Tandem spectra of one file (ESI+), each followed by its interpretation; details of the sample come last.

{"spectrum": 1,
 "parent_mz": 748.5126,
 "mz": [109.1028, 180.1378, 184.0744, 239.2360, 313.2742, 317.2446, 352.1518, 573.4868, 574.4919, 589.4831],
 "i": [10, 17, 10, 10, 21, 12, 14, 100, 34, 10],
 "label": ["", "C11H18NO+", "C5H15NO4P+", "", "C19H37O3+", "", "C14H27NO7P+", "C37H65O4+", "", "C37H65O5+"]}
-> Ion C39H75NO10P+, likely [M+H]+ of C39H74NO10P; structure open. (p = 0.78). Elutes at 490 s.

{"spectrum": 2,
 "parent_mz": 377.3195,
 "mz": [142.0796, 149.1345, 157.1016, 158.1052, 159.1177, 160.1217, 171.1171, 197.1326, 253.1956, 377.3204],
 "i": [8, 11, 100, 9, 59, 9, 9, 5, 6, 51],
 "label": ["", "", "C12H13+", "", "C12H15+", "", "C13H15+", "C15H17+", "C19H25+", "C28H41+ precursor"]}
-> Ion formula probably C28H41+. (p = 0.75). Elutes at 431 s.

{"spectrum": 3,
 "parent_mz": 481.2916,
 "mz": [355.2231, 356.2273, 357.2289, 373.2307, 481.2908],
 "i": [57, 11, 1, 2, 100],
 "label": ["C21H32NaO3+", "", "", "", "C28H42NaO5+ precursor"]}
-> Ion C28H42NaO5+, likely [M+Na]+ of C28H42O5; structure open. (p = 0.79). Elutes at 437 s.
Chance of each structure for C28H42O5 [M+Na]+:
Chaxine B, CC(C)C(C)C=CC(C)C1CCC2C(=CC(=O)OC3(C)CCC(O)CC3=O)C(=O)CCC21C, p=30%
CC(C)C(C)C=CC(C)C1CCC2C(=CC(=O)OC3CCC(C)(O)C(=O)C3)C(=O)CCC21C, p=3%
other, p=67%

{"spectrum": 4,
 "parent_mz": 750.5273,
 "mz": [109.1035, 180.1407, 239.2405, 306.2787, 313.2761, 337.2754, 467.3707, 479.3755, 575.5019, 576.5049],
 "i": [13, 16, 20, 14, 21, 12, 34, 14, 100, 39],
 "label": ["", "", "", "C20H36NO+", "C22H35N+•", "C21H37O3+", "", "C29H51O5+", "C37H67O4+", ""]}
-> Composition C39H77NO10P+; not identified further. Likely class: Glycerophospholipids. This scan alone may not settle the call. (p = 0.94). Elutes at 515 s.

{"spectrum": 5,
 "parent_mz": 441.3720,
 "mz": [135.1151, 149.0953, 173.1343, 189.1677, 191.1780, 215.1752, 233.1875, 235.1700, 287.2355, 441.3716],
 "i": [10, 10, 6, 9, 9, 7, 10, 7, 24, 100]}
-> Composition C30H49O2+; not identified further. This scan alone may not settle the call. Elutes at 490 s.

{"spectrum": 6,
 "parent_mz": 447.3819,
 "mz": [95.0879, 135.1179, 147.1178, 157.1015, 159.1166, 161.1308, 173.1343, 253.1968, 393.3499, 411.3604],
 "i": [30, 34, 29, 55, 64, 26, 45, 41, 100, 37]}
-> Ion formula probably C29H51O3+. This ion alone may not settle the call. Elutes at 523 s.

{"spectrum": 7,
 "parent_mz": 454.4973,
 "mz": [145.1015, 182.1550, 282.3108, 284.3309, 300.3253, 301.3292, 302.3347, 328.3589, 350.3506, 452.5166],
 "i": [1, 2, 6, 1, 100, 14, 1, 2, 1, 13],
 "label": ["", "", "", "", "C19H42NO+", "", "", "", "", ""]}
-> Ion formula probably C30H64NO+. (p = 0.81). Elutes at 532 s.

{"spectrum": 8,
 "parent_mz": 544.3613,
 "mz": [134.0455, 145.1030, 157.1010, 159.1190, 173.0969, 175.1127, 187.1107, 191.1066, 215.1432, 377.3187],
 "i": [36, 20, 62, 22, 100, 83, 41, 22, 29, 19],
 "label": ["C4H8NO4+", "", "C12H13+", "", "C12H13O+", "C12H15O+", "", "C12H15O2+", "C15H19O+", ""]}
-> Ion formula probably C32H50NO6+. (p = 0.59). Elutes at 398 s.

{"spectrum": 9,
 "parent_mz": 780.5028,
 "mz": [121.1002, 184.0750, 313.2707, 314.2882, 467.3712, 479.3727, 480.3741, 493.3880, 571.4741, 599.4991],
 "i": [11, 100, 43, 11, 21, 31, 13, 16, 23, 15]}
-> No annotation. Elutes at 447 s.

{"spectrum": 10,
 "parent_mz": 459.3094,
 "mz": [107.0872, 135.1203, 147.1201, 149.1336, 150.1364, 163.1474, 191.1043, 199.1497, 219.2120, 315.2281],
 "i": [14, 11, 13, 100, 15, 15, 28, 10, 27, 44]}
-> Composition C28H43O5+; not identified further. This scan alone may not settle the call. Elutes at 439 s.

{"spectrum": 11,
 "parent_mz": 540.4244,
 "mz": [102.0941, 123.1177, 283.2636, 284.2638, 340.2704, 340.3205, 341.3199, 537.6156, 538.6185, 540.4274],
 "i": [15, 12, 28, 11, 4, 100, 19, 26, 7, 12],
 "label": ["", "C9H15+", "C18H35O2+", "", "", "C21H42NO2+", "", "", "", "C31H58NO6+ precursor"]}
-> Ion formula probably C31H58NO6+. This scan alone may not settle the call. (p = 0.80). Elutes at 407 s.

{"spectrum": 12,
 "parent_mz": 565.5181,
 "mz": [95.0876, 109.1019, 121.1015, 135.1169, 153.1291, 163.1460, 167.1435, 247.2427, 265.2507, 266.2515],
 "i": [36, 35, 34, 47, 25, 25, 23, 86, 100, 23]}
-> Composition C36H69O4+; not identified further. This scan alone may not settle the call. Elutes at 468 s.

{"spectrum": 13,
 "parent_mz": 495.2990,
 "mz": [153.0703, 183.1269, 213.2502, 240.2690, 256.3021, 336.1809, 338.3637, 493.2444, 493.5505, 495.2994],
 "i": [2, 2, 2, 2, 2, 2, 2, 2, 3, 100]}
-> Composition C29H45NaO3P+; not identified further. This ion alone may not settle the call. Elutes at 507 s.

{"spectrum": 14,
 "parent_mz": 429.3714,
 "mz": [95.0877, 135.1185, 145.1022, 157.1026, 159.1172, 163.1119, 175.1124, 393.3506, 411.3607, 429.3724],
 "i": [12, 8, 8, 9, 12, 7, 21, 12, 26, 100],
 "label": ["", "", "C11H13+", "", "C12H15+", "C11H15O+", "C12H15O+", "C29H45+ (2 H2O lost)", "C29H47O+ (H2O lost)", "C29H49O2+ precursor"]}
-> [M+H]+ of C29H48O2; a weak lead is CCC(CCC(C)C1CCC2C3C(=O)C=C4CC(O)CCC4(C)C3CCC12C)C(C)C or something close to it. Likely class: Steroids and steroid derivatives. (p = 0.51). Elutes at 515 s.
Chance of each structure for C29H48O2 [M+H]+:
CCC(CCC(C)C1CCC2C3C(=O)C=C4CC(O)CCC4(C)C3CCC12C)C(C)C, p=24%
6alpha-hydroxystigmast-4-en-3-one, CCC(CCC(C)C1CCC2C3CC(O)C4=CC(=O)CCC4(C)C3CCC12C)C(C)C, p=10%
CCC(CCC(C)C1CCC2C3C(C=O)=C4CC(O)CCC4(C)C3CCC12C)C(C)C, p=5%
other, p=61%

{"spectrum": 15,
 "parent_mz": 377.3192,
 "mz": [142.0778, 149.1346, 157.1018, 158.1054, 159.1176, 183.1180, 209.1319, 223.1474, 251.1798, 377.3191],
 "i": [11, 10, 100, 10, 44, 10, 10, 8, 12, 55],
 "label": ["C11H10+•", "", "C12H13+", "", "C12H15+", "C14H15+", "C16H17+", "C17H19+", "C19H23+", "C28H41+ precursor"]}
-> Ion formula probably C28H41+. (p = 0.75). Elutes at 488 s.

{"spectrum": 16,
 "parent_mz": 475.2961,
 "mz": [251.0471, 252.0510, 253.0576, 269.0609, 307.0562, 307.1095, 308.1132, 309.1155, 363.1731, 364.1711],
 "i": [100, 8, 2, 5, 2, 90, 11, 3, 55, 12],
 "label": ["C12H12O4P+", "", "", "", "", "C16H20O4P+", "", "", "C20H28O4P+", ""]}
-> Ion C28H44O4P+, likely [M+H]+ of C28H43O4P; structure open. Likely class: Organic phosphoric acids and derivatives. (p = 0.89). Elutes at 425 s.
Chance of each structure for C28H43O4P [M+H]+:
bis(2,4-ditert-butylphenyl) hydrogen phosphate, CC(C)(C)c1ccc(OP(=O)(O)Oc2ccc(C(C)(C)C)cc2C(C)(C)C)c(C(C)(C)C)c1, p=30%
bis(2,6-ditert-butylphenyl) hydrogen phosphate, CC(C)(C)c1cccc(C(C)(C)C)c1OP(=O)(O)Oc1c(C(C)(C)C)cccc1C(C)(C)C, p=7%
CC(C)(C)CC(C)(C)c1ccc(OP(=O)(O)Oc2ccc(C(C)(C)CC(C)(C)C)cc2)cc1, p=4%
bis(3,5-ditert-butylphenyl) hydrogen phosphate, CC(C)(C)c1cc(OP(=O)(O)Oc2cc(C(C)(C)C)cc(C(C)(C)C)c2)cc(C(C)(C)C)c1, p=3%
other, p=56%

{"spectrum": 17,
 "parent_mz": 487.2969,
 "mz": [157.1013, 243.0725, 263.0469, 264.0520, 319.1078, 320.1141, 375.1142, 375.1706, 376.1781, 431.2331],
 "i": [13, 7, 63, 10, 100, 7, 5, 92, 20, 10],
 "label": ["C12H13+", "", "C13H12O4P+", "", "", "", "", "C21H28O4P+", "", "C25H36O4P+ (C4H8 lost)"]}
-> Ion formula probably C29H44O4P+. (p = 0.85). Elutes at 410 s.

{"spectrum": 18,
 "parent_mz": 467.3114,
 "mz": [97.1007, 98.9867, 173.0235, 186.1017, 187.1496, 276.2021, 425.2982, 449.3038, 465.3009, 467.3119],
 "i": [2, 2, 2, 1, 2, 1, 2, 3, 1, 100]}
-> Ion formula probably C28H44NaO4+. This scan alone may not settle the call. Elutes at 399 s.

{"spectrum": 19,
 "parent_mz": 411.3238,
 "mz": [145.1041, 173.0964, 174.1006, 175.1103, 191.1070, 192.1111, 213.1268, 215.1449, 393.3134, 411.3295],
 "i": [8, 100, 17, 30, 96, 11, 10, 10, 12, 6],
 "label": ["", "C12H13O+", "", "", "C12H15O2+", "", "C15H17O+", "", "", "C28H43O2+ precursor"]}
-> Composition C28H43O2+; not identified further. This scan alone may not settle the call. (p = 0.94). Elutes at 465 s.
Chance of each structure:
Ergosterol peroxide, CC(C)C(C)C=CC(C)C1CCC2C1(C)CCC1C23C=CC2(CC(O)CCC12C)OO3 as [M+H-H2O]+, p=30%
(6alpha,22E)-6-Hydroxy-4,7,22-ergostatrien-3-one, CC(C)C(C)C=CC(C)C1CCC2C3=CC(O)C4=CC(=O)CCC4(C)C3CCC21C as [M+H]+, p=7%
cyathisterone, CC(C)C(C)C=CC(C)C1CCC2C3=CC(=O)C4CC(=O)CCC4(C)C3CCC21C as [M+H]+, p=4%
other, p=59%

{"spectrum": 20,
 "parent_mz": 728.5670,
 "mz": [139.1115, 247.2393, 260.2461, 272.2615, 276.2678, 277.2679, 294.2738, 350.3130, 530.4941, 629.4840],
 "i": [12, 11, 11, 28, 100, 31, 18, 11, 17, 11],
 "label": ["C9H15O+", "", "", "", "C19H34N+", "", "", "", "C35H64NO2+", ""]}
-> Ion C41H78NO9+, likely [M+H]+ of C41H77NO9; structure open. Likely class: Sphingolipids. This scan alone may not settle the call. (p = 0.90). Elutes at 528 s.

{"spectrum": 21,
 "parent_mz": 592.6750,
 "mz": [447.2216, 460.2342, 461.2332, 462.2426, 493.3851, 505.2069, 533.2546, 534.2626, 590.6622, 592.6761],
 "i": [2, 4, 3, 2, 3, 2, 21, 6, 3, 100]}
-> Composition C41H86N+; not identified further. This scan alone may not settle the call. Elutes at 454 s.

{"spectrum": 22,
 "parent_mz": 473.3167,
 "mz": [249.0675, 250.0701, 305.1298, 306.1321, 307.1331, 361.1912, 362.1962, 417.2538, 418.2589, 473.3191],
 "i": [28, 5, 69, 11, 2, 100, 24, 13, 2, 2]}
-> Ion C29H46O3P+, likely [M+H]+ of C29H45O3P; structure open. Elutes at 507 s.

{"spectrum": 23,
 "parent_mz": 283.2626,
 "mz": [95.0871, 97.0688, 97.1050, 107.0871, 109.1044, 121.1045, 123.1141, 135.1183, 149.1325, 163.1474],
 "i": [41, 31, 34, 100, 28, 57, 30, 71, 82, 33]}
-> Ion formula probably C18H35O2+. This scan alone may not settle the call. Some main peaks are unassigned, so the spectrum may be mixed. Elutes at 467 s.

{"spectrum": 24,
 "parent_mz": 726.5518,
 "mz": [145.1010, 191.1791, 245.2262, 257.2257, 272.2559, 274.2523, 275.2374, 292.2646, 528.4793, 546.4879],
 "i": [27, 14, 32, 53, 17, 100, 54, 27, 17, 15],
 "label": ["C11H13+", "C14H23+", "C18H29+", "C19H29+", "", "C19H32N+", "C19H31O+", "C19H34NO+", "C35H62NO2+", "C35H64NO3+"]}
-> Ion C41H76NO9+, likely [M+H]+ of C41H75NO9; structure open. Likely class: Sphingolipids. (p = 0.95). Elutes at 482 s.

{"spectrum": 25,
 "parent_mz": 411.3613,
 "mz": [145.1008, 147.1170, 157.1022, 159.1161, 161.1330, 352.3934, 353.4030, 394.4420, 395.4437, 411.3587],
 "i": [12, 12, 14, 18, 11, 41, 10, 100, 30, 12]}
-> Ion formula probably C29H47O+. This ion alone may not settle the call. Some main peaks are unassigned, so the spectrum may be mixed. Elutes at 514 s.

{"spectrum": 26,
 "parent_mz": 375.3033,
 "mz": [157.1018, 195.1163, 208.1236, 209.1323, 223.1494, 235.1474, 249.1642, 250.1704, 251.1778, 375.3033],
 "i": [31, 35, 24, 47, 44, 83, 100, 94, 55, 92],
 "label": ["C12H13+", "C15H15+", "", "C16H17+", "C17H19+", "C18H19+", "C19H21+", "", "", "C28H39+ precursor"]}
-> Ion formula probably C28H39+. This scan alone may not settle the call. (p = 0.87). Elutes at 477 s.

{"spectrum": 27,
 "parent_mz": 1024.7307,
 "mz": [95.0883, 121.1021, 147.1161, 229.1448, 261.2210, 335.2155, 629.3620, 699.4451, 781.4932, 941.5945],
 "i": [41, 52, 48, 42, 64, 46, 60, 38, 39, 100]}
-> By mass alone: 121.1021 C9H13+. Elutes at 520 s.

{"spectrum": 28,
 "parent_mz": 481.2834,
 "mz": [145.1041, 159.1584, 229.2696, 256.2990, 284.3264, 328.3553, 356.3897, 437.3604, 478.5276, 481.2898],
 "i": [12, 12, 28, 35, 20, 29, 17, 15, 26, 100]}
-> Composition C28H43NaO3P+; not identified further. This ion alone may not settle the call. Elutes at 512 s.

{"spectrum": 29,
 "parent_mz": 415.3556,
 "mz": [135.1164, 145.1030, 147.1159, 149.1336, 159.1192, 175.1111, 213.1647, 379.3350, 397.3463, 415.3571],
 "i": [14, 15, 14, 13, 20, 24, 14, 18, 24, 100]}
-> Composition C28H47O2+; not identified further. This scan alone may not settle the call. Elutes at 502 s.

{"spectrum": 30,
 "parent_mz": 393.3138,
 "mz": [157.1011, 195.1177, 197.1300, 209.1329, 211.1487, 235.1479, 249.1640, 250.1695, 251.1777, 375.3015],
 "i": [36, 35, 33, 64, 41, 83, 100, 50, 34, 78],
 "label": ["C12H13+", "C15H15+", "", "C16H17+", "C16H19+", "C18H19+", "C19H21+", "", "", ""]}
-> Ion formula probably C28H41O+. (p = 0.86). Elutes at 479 s.

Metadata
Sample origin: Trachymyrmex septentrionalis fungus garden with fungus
MS platform: maXis
Material: fungus garden
Method: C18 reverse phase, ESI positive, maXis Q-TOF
Strain: JKS1884
Extract: dichloromethane-methanol 2:1
Project: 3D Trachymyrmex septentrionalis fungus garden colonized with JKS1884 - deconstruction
